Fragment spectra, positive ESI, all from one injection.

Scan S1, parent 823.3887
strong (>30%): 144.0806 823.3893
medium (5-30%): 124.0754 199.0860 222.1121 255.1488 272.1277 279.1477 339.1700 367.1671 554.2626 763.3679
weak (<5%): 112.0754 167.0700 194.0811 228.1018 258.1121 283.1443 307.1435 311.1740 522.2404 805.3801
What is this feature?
Tentatively CCC1=CN(C=O)CCc2c([nH]c3ccccc23)C(C(=O)OC)(c2cc3c(cc2OC)N(C)C2C(O)(C(=O)OC)C(OC(C)=O)C4(CC)C=CCN5CCC32C54)CC(=O)C1 or a related isomer (C46H54N4O10, [M+H]+). Retention 6.4 min.
Chance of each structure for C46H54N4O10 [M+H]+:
  CCC1=CN(C=O)CCc2c([nH]c3ccccc23)C(C(=O)OC)(c2cc3c(cc2OC)N(C)C2C(O)(C(=O)OC)C(OC(C)=O)C4(CC)C=CCN5CCC32C54)CC(=O)C1 (21%)
  CCC12OC1C1CN(CCc3c([nH]c4ccccc34)C(C(=O)OC)(c3cc4c(cc3OC)N(C)C3C(O)(C(=O)OC)C(OC(C)=O)C5(CC)C=CCN6CCC43C65)C1)C2=O (7%)
  not listed (72%)
Peak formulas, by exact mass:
  112.0754 C6H10NO+
  124.0754 C7H10NO+
  144.0806 C10H10N+
  167.0700 C9H11O3+
  194.0811 C10H12NO3+
  199.0860 C12H11N2O+
  222.1121 C12H16NO3+
  228.1018 C14H14NO2+
  255.1488 C16H19N2O+
  258.1121 C15H16NO3+
  272.1277 C16H18NO3+
  279.1477 C15H21NO4+•
  283.1443 C17H19N2O2+
  307.1435 C19H19N2O2+
  339.1700 C20H23N2O3+
  367.1671 C21H23N2O4+
  522.2404 C32H32N3O4+
  763.3679 C44H51N4O8+
  805.3801 C46H53N4O9+
  823.3893 C46H55N4O10+ precursor

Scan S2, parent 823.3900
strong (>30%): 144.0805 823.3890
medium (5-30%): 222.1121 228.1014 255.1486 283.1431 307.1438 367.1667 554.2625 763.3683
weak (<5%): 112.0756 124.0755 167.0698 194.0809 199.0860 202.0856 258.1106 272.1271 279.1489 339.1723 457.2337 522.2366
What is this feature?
Tentatively CCC1=CN(C=O)CCc2c([nH]c3ccccc23)C(C(=O)OC)(c2cc3c(cc2OC)N(C)C2C(O)(C(=O)OC)C(OC(C)=O)C4(CC)C=CCN5CCC32C54)CC(=O)C1 or a related isomer (C46H54N4O10, [M+H]+). Retention 6.3 min.
Chance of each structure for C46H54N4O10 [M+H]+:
  CCC1=CN(C=O)CCc2c([nH]c3ccccc23)C(C(=O)OC)(c2cc3c(cc2OC)N(C)C2C(O)(C(=O)OC)C(OC(C)=O)C4(CC)C=CCN5CCC32C54)CC(=O)C1 (21%)
  CCC12OC1C1CN(CCc3c([nH]c4ccccc34)C(C(=O)OC)(c3cc4c(cc3OC)N(C)C3C(O)(C(=O)OC)C(OC(C)=O)C5(CC)C=CCN6CCC43C65)C1)C2=O (7%)
  not listed (72%)
Peak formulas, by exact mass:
  112.0756 C6H10NO+
  124.0755 C7H10NO+
  144.0805 C10H10N+
  167.0698 C9H11O3+
  194.0809 C10H12NO3+
  199.0860 C12H11N2O+
  202.0856 C12H12NO2+
  222.1121 C12H16NO3+
  228.1014 C14H14NO2+
  255.1486 C16H19N2O+
  279.1489 C18H19N2O+
  283.1431 C17H19N2O2+
  307.1438 C19H19N2O2+
  339.1723 C20H23N2O3+
  367.1667 C21H23N2O4+
  457.2337 C25H33N2O6+
  554.2625 C30H38N2O8+•
  763.3683 C44H51N4O8+
  823.3890 C46H55N4O10+ precursor

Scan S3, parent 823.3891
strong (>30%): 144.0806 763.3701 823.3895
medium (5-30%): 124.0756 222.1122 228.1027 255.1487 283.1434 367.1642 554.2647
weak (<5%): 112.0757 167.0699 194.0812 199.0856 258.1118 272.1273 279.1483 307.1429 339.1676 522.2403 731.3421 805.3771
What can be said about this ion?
Tentatively CCC1=CN(C=O)CCc2c([nH]c3ccccc23)C(C(=O)OC)(c2cc3c(cc2OC)N(C)C2C(O)(C(=O)OC)C(OC(C)=O)C4(CC)C=CCN5CCC32C54)CC(=O)C1 or a related isomer (C46H54N4O10, [M+H]+). Retention 6.4 min.
Chance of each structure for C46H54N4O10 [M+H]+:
  CCC1=CN(C=O)CCc2c([nH]c3ccccc23)C(C(=O)OC)(c2cc3c(cc2OC)N(C)C2C(O)(C(=O)OC)C(OC(C)=O)C4(CC)C=CCN5CCC32C54)CC(=O)C1 (21%)
  CCC12OC1C1CN(CCc3c([nH]c4ccccc34)C(C(=O)OC)(c3cc4c(cc3OC)N(C)C3C(O)(C(=O)OC)C(OC(C)=O)C5(CC)C=CCN6CCC43C65)C1)C2=O (7%)
  not listed (72%)
Peak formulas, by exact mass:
  112.0757 C6H10NO+
  124.0756 C7H10NO+
  144.0806 C10H10N+
  167.0699 C9H11O3+
  194.0812 C10H12NO3+
  222.1122 C12H16NO3+
  228.1027 C14H14NO2+
  255.1487 C16H19N2O+
  258.1118 C15H16NO3+
  279.1483 C18H19N2O+
  283.1434 C17H19N2O2+
  307.1429 C19H19N2O2+
  339.1676 C15H23N4O5+
  367.1642 C21H23N2O4+
  522.2403 C32H32N3O4+
  554.2647 C33H36N3O5+
  763.3701 C44H51N4O8+
  823.3895 C46H55N4O10+ precursor

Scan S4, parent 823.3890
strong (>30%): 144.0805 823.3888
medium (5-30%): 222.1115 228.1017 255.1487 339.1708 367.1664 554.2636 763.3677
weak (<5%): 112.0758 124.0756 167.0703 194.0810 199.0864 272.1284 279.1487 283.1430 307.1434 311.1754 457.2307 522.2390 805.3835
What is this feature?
Tentatively CCC1=CN(C=O)CCc2c([nH]c3ccccc23)C(C(=O)OC)(c2cc3c(cc2OC)N(C)C2C(O)(C(=O)OC)C(OC(C)=O)C4(CC)C=CCN5CCC32C54)CC(=O)C1 or a related isomer (C46H54N4O10, [M+H]+). Retention 6.4 min.
Chance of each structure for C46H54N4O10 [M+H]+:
  CCC1=CN(C=O)CCc2c([nH]c3ccccc23)C(C(=O)OC)(c2cc3c(cc2OC)N(C)C2C(O)(C(=O)OC)C(OC(C)=O)C4(CC)C=CCN5CCC32C54)CC(=O)C1 (21%)
  CCC12OC1C1CN(CCc3c([nH]c4ccccc34)C(C(=O)OC)(c3cc4c(cc3OC)N(C)C3C(O)(C(=O)OC)C(OC(C)=O)C5(CC)C=CCN6CCC43C65)C1)C2=O (7%)
  not listed (72%)
Peak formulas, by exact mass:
  112.0758 C6H10NO+
  124.0756 C7H10NO+
  144.0805 C10H10N+
  167.0703 C9H11O3+
  194.0810 C10H12NO3+
  199.0864 C12H11N2O+
  228.1017 C14H14NO2+
  255.1487 C16H19N2O+
  272.1284 C16H18NO3+
  279.1487 C18H19N2O+
  283.1430 C17H19N2O2+
  307.1434 C19H19N2O2+
  311.1754 C19H23N2O2+
  339.1708 C20H23N2O3+
  367.1664 C21H23N2O4+
  457.2307 C20H33N4O8+
  522.2390 C32H32N3O4+
  554.2636 C33H36N3O5+
  763.3677 C44H51N4O8+
  805.3835 C46H53N4O9+
  823.3888 C46H55N4O10+ precursor

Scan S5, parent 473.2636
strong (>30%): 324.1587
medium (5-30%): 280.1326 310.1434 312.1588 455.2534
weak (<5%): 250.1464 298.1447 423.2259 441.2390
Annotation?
Best ion formula, uncertain: C26H37N2O6+. Retention 6.4 min.
Peak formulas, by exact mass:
  280.1326 C18H18NO2+
  310.1434 C19H20NO3+
  312.1588 C19H22NO3+
  324.1587 C20H22NO3+
  455.2534 C26H35N2O5+

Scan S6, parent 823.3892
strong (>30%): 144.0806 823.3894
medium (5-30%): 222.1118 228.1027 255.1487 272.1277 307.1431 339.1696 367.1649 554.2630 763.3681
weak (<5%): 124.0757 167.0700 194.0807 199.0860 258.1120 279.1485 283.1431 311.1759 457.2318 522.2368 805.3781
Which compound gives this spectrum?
Tentatively CCC1=CN(C=O)CCc2c([nH]c3ccccc23)C(C(=O)OC)(c2cc3c(cc2OC)N(C)C2C(O)(C(=O)OC)C(OC(C)=O)C4(CC)C=CCN5CCC32C54)CC(=O)C1 or a related isomer (C46H54N4O10, [M+H]+). Retention 6.5 min.
Chance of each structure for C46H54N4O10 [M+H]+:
  CCC1=CN(C=O)CCc2c([nH]c3ccccc23)C(C(=O)OC)(c2cc3c(cc2OC)N(C)C2C(O)(C(=O)OC)C(OC(C)=O)C4(CC)C=CCN5CCC32C54)CC(=O)C1 (21%)
  CCC12OC1C1CN(CCc3c([nH]c4ccccc34)C(C(=O)OC)(c3cc4c(cc3OC)N(C)C3C(O)(C(=O)OC)C(OC(C)=O)C5(CC)C=CCN6CCC43C65)C1)C2=O (7%)
  not listed (72%)
Peak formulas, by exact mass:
  124.0757 C7H10NO+
  144.0806 C10H10N+
  167.0700 C9H11O3+
  194.0807 C10H12NO3+
  199.0860 C12H11N2O+
  222.1118 C12H16NO3+
  228.1027 C14H14NO2+
  255.1487 C16H19N2O+
  258.1120 C15H16NO3+
  272.1277 C16H18NO3+
  279.1485 C18H19N2O+
  283.1431 C17H19N2O2+
  307.1431 C19H19N2O2+
  311.1759 C19H23N2O2+
  339.1696 C20H23N2O3+
  367.1649 C21H23N2O4+
  763.3681 C44H51N4O8+
  805.3781 C46H53N4O9+
  823.3894 C46H55N4O10+ precursor

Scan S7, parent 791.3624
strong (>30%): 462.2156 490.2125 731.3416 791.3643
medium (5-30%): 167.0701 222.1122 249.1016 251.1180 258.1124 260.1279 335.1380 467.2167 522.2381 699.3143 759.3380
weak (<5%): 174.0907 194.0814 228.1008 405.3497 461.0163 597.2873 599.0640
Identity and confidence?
Best ion formula, uncertain: C39H60KO14+. This ion alone may not settle the call. Retention 6.4 min.
Peak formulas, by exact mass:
  167.0701 C9H11O3+
  405.3497 C25H50KO+
  462.2156 C27H35KO4+•
  490.2125 C28H35KO5+•
  522.2381 C29H39KO6+•
  597.2873 C25H50KO13+
  699.3143 C36H52KO11+
  731.3416 C37H56KO12+
  759.3380 C38H56KO13+
  791.3643 C39H60KO14+ precursor

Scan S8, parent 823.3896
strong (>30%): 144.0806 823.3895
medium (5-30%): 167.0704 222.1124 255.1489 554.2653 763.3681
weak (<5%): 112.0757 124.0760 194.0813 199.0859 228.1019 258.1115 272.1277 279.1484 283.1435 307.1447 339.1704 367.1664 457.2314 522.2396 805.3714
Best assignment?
Tentatively CCC1=CN(C=O)CCc2c([nH]c3ccccc23)C(C(=O)OC)(c2cc3c(cc2OC)N(C)C2C(O)(C(=O)OC)C(OC(C)=O)C4(CC)C=CCN5CCC32C54)CC(=O)C1 or a related isomer (C46H54N4O10, [M+H]+). Retention 6.3 min.
Chance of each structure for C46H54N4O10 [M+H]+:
  CCC1=CN(C=O)CCc2c([nH]c3ccccc23)C(C(=O)OC)(c2cc3c(cc2OC)N(C)C2C(O)(C(=O)OC)C(OC(C)=O)C4(CC)C=CCN5CCC32C54)CC(=O)C1 (21%)
  CCC12OC1C1CN(CCc3c([nH]c4ccccc34)C(C(=O)OC)(c3cc4c(cc3OC)N(C)C3C(O)(C(=O)OC)C(OC(C)=O)C5(CC)C=CCN6CCC43C65)C1)C2=O (7%)
  not listed (72%)
Peak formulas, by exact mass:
  112.0757 C6H10NO+
  124.0760 C7H10NO+
  144.0806 C10H10N+
  167.0704 C9H11O3+
  194.0813 C10H12NO3+
  199.0859 C12H11N2O+
  222.1124 C12H16NO3+
  228.1019 C14H14NO2+
  255.1489 C16H19N2O+
  272.1277 C16H18NO3+
  279.1484 C18H19N2O+
  283.1435 C17H19N2O2+
  307.1447 C19H19N2O2+
  339.1704 C20H23N2O3+
  367.1664 C21H23N2O4+
  522.2396 C32H32N3O4+
  554.2653 C33H36N3O5+
  763.3681 C44H51N4O8+
  823.3895 C46H55N4O10+ precursor

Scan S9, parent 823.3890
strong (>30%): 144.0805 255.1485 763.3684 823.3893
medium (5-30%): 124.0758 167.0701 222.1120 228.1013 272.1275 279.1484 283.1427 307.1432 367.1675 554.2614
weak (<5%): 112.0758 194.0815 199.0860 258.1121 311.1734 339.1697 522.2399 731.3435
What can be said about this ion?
Tentatively CCC1=CN(C=O)CCc2c([nH]c3ccccc23)C(C(=O)OC)(c2cc3c(cc2OC)N(C)C2C(O)(C(=O)OC)C(OC(C)=O)C4(CC)C=CCN5CCC32C54)CC(=O)C1 or a related isomer (C46H54N4O10, [M+H]+). Retention 6.4 min.
Chance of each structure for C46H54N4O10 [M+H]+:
  CCC1=CN(C=O)CCc2c([nH]c3ccccc23)C(C(=O)OC)(c2cc3c(cc2OC)N(C)C2C(O)(C(=O)OC)C(OC(C)=O)C4(CC)C=CCN5CCC32C54)CC(=O)C1 (21%)
  CCC12OC1C1CN(CCc3c([nH]c4ccccc34)C(C(=O)OC)(c3cc4c(cc3OC)N(C)C3C(O)(C(=O)OC)C(OC(C)=O)C5(CC)C=CCN6CCC43C65)C1)C2=O (7%)
  not listed (72%)
Peak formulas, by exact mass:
  112.0758 C6H10NO+
  124.0758 C7H10NO+
  144.0805 C10H10N+
  167.0701 C9H11O3+
  194.0815 C10H12NO3+
  199.0860 C12H11N2O+
  222.1120 C12H16NO3+
  228.1013 C14H14NO2+
  255.1485 C16H19N2O+
  258.1121 C15H16NO3+
  272.1275 C16H18NO3+
  279.1484 C18H19N2O+
  283.1427 C14H21NO5+•
  307.1432 C19H19N2O2+
  339.1697 C20H23N2O3+
  522.2399 C32H32N3O4+
  731.3435 C43H47N4O7+
  763.3684 C44H51N4O8+
  823.3893 C46H55N4O10+ precursor

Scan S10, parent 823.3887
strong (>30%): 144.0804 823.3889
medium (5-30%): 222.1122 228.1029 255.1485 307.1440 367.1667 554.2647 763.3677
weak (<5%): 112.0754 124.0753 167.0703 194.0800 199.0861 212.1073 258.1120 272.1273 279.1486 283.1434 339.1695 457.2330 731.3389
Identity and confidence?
Tentatively CCC1=CN(C=O)CCc2c([nH]c3ccccc23)C(C(=O)OC)(c2cc3c(cc2OC)N(C)C2C(O)(C(=O)OC)C(OC(C)=O)C4(CC)C=CCN5CCC32C54)CC(=O)C1 or a related isomer (C46H54N4O10, [M+H]+). Retention 6.4 min.
Chance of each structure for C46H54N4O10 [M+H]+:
  CCC1=CN(C=O)CCc2c([nH]c3ccccc23)C(C(=O)OC)(c2cc3c(cc2OC)N(C)C2C(O)(C(=O)OC)C(OC(C)=O)C4(CC)C=CCN5CCC32C54)CC(=O)C1 (21%)
  CCC12OC1C1CN(CCc3c([nH]c4ccccc34)C(C(=O)OC)(c3cc4c(cc3OC)N(C)C3C(O)(C(=O)OC)C(OC(C)=O)C5(CC)C=CCN6CCC43C65)C1)C2=O (7%)
  not listed (72%)
Peak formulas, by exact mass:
  112.0754 C6H10NO+
  124.0753 C7H10NO+
  144.0804 C10H10N+
  167.0703 C9H11O3+
  199.0861 C12H11N2O+
  212.1073 C14H14NO+
  222.1122 C12H16NO3+
  228.1029 C14H14NO2+
  255.1485 C16H19N2O+
  258.1120 C15H16NO3+
  279.1486 C18H19N2O+
  283.1434 C17H19N2O2+
  307.1440 C19H19N2O2+
  339.1695 C20H23N2O3+
  367.1667 C21H23N2O4+
  457.2330 C25H33N2O6+
  554.2647 C33H36N3O5+
  763.3677 C44H51N4O8+
  823.3889 C46H55N4O10+ precursor

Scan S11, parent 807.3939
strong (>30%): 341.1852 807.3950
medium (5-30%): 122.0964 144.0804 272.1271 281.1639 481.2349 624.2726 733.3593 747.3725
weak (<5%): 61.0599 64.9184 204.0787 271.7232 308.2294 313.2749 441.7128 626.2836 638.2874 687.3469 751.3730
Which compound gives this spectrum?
Likely formula C46H54N4O9 ([M+H]+, ion C46H55N4O9+). A better scan would help confirm this. Retention 6.5 min.
Chance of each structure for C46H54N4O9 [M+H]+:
  CCC1=CC2CN(CCc3c([nH]c4ccccc34)C(C(=O)OC)(c3cc4c(cc3OC)N(C=O)C3C(O)(C(=O)OC)C(OC(C)=O)C5(CC)C=CCN6CCC43C65)C2)C1 (21%)
  C#CC1(O)CC2CN(CCc3c([nH]c4ccccc34)C(C(=O)OC)(c3cc4c(cc3OC)N(C)C3C(O)(C(=O)OC)C(OC(C)=O)C5(CC)C=CCN6CCC43C65)C2)C1 (7%)
  CCC12CN3CCc4c5n(c6ccccc46)C(C(=O)OC)(c4cc6c(cc4OC)N(C)C4C(O)(C(=O)OC)C(OC(C)=O)C7(CC)C=CCN8CCC64C87)CC(C53)C1O2 (3%)
  not listed (69%)
Peak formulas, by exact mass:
  122.0964 C8H12N+
  144.0804 C10H10N+
  281.1639 C18H21N2O+
  313.2749 C19H37O3+
  341.1852 C20H25N2O3+
  481.2349 C27H33N2O6+
  624.2726 C36H38N3O7+
  626.2836 C36H40N3O7+
  638.2874 C37H40N3O7+
  687.3469 C43H47N2O6+
  733.3593 C43H49N4O7+
  747.3725 C44H51N4O7+
  751.3730 C43H51N4O8+
  807.3950 C46H55N4O9+ precursor

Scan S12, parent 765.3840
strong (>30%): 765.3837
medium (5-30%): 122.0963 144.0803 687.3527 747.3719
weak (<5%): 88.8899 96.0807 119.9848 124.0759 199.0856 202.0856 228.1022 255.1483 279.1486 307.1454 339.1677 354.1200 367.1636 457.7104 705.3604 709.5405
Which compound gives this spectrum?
Likely formula C44H52N4O8 ([M+H]+, ion C44H53N4O8+). Retention 6.5 min.
Chance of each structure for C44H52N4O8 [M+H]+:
  CCC1=CN(C=O)CCc2c([nH]c3ccccc23)C(C(=O)OC)(c2cc3c(cc2OC)N(C)C2C(O)(C(=O)OC)CC4(CC)C=CCN5CCC32C54)CC(=O)C1 (in silico) (9%)
  CCC12C=CCN3CCC4(c5cc(C6(C(=O)OC)CC7C=C(C)CN(Cc8c6[nH]c6ccccc86)C7)c(OC)cc5N(C)C4C(O)(C(=O)OC)C1OC(C)=O)C32 (5%)
  not listed (86%)
Peak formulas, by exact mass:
  96.0807 C6H10N+
  122.0963 C8H12N+
  124.0759 C7H10NO+
  144.0803 C10H10N+
  202.0856 C12H12NO2+
  228.1022 C14H14NO2+
  255.1483 C16H19N2O+
  279.1486 C18H19N2O+
  307.1454 C19H19N2O2+
  339.1677 C15H23N4O5+
  354.1200 C16H20NO8+
  367.1636 C18H25NO7+•
  687.3527 C42H47N4O5+
  765.3837 C44H53N4O8+ precursor

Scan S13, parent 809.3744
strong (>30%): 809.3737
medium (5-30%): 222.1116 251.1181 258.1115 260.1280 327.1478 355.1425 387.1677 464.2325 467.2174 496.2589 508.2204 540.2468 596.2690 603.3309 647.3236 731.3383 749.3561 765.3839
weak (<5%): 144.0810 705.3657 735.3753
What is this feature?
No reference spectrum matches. No formula scored well. Precursor loses CO2 to 765.3839, C2H4O2 to 749.3561, C2H2O3 to 735.3753, C6H10O5 to 647.3236. Small ions: 144.0810 C10H10N+. Retention 6.4 min.

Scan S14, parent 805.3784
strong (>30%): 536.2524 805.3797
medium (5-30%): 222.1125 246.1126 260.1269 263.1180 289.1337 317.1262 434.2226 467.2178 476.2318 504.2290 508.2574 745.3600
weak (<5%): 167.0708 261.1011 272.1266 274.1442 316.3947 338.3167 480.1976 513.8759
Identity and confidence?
Likely formula C46H52N4O9 ([M+H]+, ion C46H53N4O9+). Retention 6.4 min.
Peak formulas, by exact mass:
  167.0708 C9H11O3+
  222.1125 C12H16NO3+
  246.1126 C14H16NO3+
  261.1011 C17H13N2O+
  263.1180 C17H15N2O+
  274.1442 C16H20NO3+
  289.1337 C19H17N2O+
  338.3167 C20H40N3O+
  434.2226 C29H28N3O+
  467.2178 C26H31N2O6+
  476.2318 C31H30N3O2+
  504.2290 C32H30N3O3+
  745.3600 C44H49N4O7+
  805.3797 C46H53N4O9+ precursor

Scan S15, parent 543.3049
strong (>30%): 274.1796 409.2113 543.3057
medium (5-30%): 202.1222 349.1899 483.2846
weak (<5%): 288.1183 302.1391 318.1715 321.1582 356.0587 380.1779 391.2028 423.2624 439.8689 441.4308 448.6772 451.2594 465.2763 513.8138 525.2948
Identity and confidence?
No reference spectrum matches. Formula candidates: C30H43N2O7+ 0.25. Precursor loses C2H4O2 to 483.2846. Retention 6.4 min.

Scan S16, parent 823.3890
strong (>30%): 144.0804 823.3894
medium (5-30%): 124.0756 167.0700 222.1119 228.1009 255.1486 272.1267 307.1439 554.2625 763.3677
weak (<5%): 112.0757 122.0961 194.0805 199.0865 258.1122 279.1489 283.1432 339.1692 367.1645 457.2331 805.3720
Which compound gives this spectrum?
Tentatively CCC1=CN(C=O)CCc2c([nH]c3ccccc23)C(C(=O)OC)(c2cc3c(cc2OC)N(C)C2C(O)(C(=O)OC)C(OC(C)=O)C4(CC)C=CCN5CCC32C54)CC(=O)C1 or a related isomer (C46H54N4O10, [M+H]+). Retention 6.5 min.
Chance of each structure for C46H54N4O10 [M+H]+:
  CCC1=CN(C=O)CCc2c([nH]c3ccccc23)C(C(=O)OC)(c2cc3c(cc2OC)N(C)C2C(O)(C(=O)OC)C(OC(C)=O)C4(CC)C=CCN5CCC32C54)CC(=O)C1 (21%)
  CCC12OC1C1CN(CCc3c([nH]c4ccccc34)C(C(=O)OC)(c3cc4c(cc3OC)N(C)C3C(O)(C(=O)OC)C(OC(C)=O)C5(CC)C=CCN6CCC43C65)C1)C2=O (7%)
  not listed (72%)
Peak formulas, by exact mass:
  112.0757 C6H10NO+
  122.0961 C8H12N+
  124.0756 C7H10NO+
  144.0804 C10H10N+
  167.0700 C9H11O3+
  194.0805 C10H12NO3+
  199.0865 C12H11N2O+
  222.1119 C12H16NO3+
  255.1486 C16H19N2O+
  258.1122 C15H16NO3+
  279.1489 C18H19N2O+
  283.1432 C17H19N2O2+
  307.1439 C19H19N2O2+
  339.1692 C20H23N2O3+
  367.1645 C21H23N2O4+
  457.2331 C25H33N2O6+
  554.2625 C30H38N2O8+•
  763.3677 C44H51N4O8+
  823.3894 C46H55N4O10+ precursor

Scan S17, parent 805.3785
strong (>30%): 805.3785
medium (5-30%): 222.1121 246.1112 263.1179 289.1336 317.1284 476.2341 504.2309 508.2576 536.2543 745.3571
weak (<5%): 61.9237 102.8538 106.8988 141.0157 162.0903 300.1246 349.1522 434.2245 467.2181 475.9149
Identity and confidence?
Best ion formula, uncertain: C44H54N4NaO9+. Retention 6.5 min.
Peak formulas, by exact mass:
  141.0157 C4H6NaO4+
  162.0903 C8H10N4+•
  222.1121 C12H16NO3+
  263.1179 C17H15N2O+
  289.1336 C19H17N2O+
  300.1246 C17H18NO4+
  317.1284 C20H17N2O2+
  745.3571 C42H50N4NaO7+
  805.3785 C44H54N4NaO9+ precursor

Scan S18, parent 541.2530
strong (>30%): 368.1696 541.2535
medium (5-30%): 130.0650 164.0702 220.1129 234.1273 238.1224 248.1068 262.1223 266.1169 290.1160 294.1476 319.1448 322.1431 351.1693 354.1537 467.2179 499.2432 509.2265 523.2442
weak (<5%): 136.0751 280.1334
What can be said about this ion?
Best ion formula, uncertain: C27H38N2NaO8+. This ion alone may not settle the call. Retention 6.4 min.
Peak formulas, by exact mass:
  130.0650 C9H8N+
  136.0751 C8H10NO+
  164.0702 C9H10NO2+
  220.1129 C16H14N+
  234.1273 C17H16N+
  238.1224 C16H16NO+
  248.1068 C17H14NO+
  262.1223 C18H16NO+
  266.1169 C17H16NO2+
  280.1334 C18H18NO2+
  290.1160 C17H17NNaO2+
  294.1476 C17H21NNaO2+
  499.2432 C25H36N2NaO7+
  509.2265 C26H34N2NaO7+
  523.2442 C27H36N2NaO7+
  541.2535 C27H38N2NaO8+ precursor

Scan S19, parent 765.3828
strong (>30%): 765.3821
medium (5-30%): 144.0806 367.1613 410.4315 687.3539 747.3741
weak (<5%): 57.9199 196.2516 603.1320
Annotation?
Likely formula C44H52N4O8 ([M+H]+, ion C44H53N4O8+). A better scan would help confirm this. Retention 6.4 min.
Chance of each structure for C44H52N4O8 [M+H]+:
  CCC1=CN(C=O)CCc2c([nH]c3ccccc23)C(C(=O)OC)(c2cc3c(cc2OC)N(C)C2C(O)(C(=O)OC)CC4(CC)C=CCN5CCC32C54)CC(=O)C1 (in silico) (8%)
  CCC12C=CCN3CCC4(c5cc(C6(C(=O)OC)CC7C=C(C)CN(Cc8c6[nH]c6ccccc86)C7)c(OC)cc5N(C)C4C(O)(C(=O)OC)C1OC(C)=O)C32 (5%)
  not listed (87%)
Peak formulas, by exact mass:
  144.0806 C10H10N+
  367.1613 C16H23N4O6+
  687.3539 C42H47N4O5+
  747.3741 C44H51N4O7+
  765.3821 C44H53N4O8+ precursor

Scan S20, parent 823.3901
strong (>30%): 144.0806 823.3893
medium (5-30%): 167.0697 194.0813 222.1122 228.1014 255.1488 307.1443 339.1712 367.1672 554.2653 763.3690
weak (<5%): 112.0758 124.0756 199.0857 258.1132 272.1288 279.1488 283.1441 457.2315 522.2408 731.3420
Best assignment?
Tentatively CCC1=CN(C=O)CCc2c([nH]c3ccccc23)C(C(=O)OC)(c2cc3c(cc2OC)N(C)C2C(O)(C(=O)OC)C(OC(C)=O)C4(CC)C=CCN5CCC32C54)CC(=O)C1 or a related isomer (C46H54N4O10, [M+H]+). Retention 6.3 min.
Chance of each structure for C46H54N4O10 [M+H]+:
  CCC1=CN(C=O)CCc2c([nH]c3ccccc23)C(C(=O)OC)(c2cc3c(cc2OC)N(C)C2C(O)(C(=O)OC)C(OC(C)=O)C4(CC)C=CCN5CCC32C54)CC(=O)C1 (21%)
  CCC12OC1C1CN(CCc3c([nH]c4ccccc34)C(C(=O)OC)(c3cc4c(cc3OC)N(C)C3C(O)(C(=O)OC)C(OC(C)=O)C5(CC)C=CCN6CCC43C65)C1)C2=O (7%)
  not listed (72%)
Peak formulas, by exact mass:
  112.0758 C6H10NO+
  124.0756 C7H10NO+
  144.0806 C10H10N+
  167.0697 C9H11O3+
  194.0813 C10H12NO3+
  222.1122 C12H16NO3+
  228.1014 C14H14NO2+
  255.1488 C16H19N2O+
  258.1132 C15H16NO3+
  272.1288 C16H18NO3+
  279.1488 C18H19N2O+
  283.1441 C17H19N2O2+
  307.1443 C19H19N2O2+
  339.1712 C20H23N2O3+
  367.1672 C21H23N2O4+
  554.2653 C33H36N3O5+
  763.3690 C44H51N4O8+
  823.3893 C46H55N4O10+ precursor

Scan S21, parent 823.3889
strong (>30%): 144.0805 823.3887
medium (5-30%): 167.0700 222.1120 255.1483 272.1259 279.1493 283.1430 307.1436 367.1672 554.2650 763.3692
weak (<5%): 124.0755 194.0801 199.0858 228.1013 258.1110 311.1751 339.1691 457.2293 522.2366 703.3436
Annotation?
Tentatively CCC1=CN(C=O)CCc2c([nH]c3ccccc23)C(C(=O)OC)(c2cc3c(cc2OC)N(C)C2C(O)(C(=O)OC)C(OC(C)=O)C4(CC)C=CCN5CCC32C54)CC(=O)C1 or a related isomer (C46H54N4O10, [M+H]+). Retention 6.4 min.
Chance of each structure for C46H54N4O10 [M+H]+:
  CCC1=CN(C=O)CCc2c([nH]c3ccccc23)C(C(=O)OC)(c2cc3c(cc2OC)N(C)C2C(O)(C(=O)OC)C(OC(C)=O)C4(CC)C=CCN5CCC32C54)CC(=O)C1 (21%)
  CCC12OC1C1CN(CCc3c([nH]c4ccccc34)C(C(=O)OC)(c3cc4c(cc3OC)N(C)C3C(O)(C(=O)OC)C(OC(C)=O)C5(CC)C=CCN6CCC43C65)C1)C2=O (7%)
  not listed (72%)
Peak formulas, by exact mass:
  124.0755 C7H10NO+
  144.0805 C10H10N+
  167.0700 C9H11O3+
  199.0858 C12H11N2O+
  222.1120 C12H16NO3+
  228.1013 C14H14NO2+
  255.1483 C16H19N2O+
  279.1493 C18H19N2O+
  283.1430 C17H19N2O2+
  307.1436 C19H19N2O2+
  311.1751 C19H23N2O2+
  339.1691 C20H23N2O3+
  367.1672 C21H23N2O4+
  554.2650 C33H36N3O5+
  763.3692 C44H51N4O8+
  823.3887 C46H55N4O10+ precursor

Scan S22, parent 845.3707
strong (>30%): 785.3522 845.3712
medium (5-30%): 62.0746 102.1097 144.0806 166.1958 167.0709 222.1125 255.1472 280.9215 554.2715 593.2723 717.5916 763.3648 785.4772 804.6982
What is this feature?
Likely formula C46H54N4O10 ([M+Na]+, ion C46H54N4NaO10+). Retention 6.5 min.
Chance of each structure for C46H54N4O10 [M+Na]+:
  Vinformide, CCC12CN3CCc4c([nH]c5ccccc45)C(C(=O)OC)(c4cc5c(cc4OC)N(C=O)C4C(O)(C(=O)OC)C(OC(C)=O)C6(CC)C=CCN7CCC54C76)CC(C3)C1O2 (14%)
  CCC1=CN(C=O)CCc2c([nH]c3ccccc23)C(C(=O)OC)(c2cc3c(cc2OC)N(C)C2C(O)(C(=O)OC)C(OC(C)=O)C4(CC)C=CCN5CCC32C54)CC(=O)C1 (7%)
  CCC12CN3CCc4c([nH]c5ccccc45)C(C(=O)OC)(c4cc5c(cc4OC)N(C)C4C(O)(C(=O)OC)C(OC(C)=O)C6(CC)C=CCN7CCC54C76)CC(C3=O)C1O2 (3%)
  not listed (76%)
Peak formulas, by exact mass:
  144.0806 C10H10N+
  167.0709 C9H11O3+
  222.1125 C12H16NO3+
  255.1472 C14H20N2NaO+
  763.3648 C42H52N4NaO8+
  785.3522 C44H50N4NaO8+
  845.3712 C46H54N4NaO10+ precursor

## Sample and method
Sample origin: Catharanthus roseus
Mass spectrometer: Orbitrap Fusion
Sample: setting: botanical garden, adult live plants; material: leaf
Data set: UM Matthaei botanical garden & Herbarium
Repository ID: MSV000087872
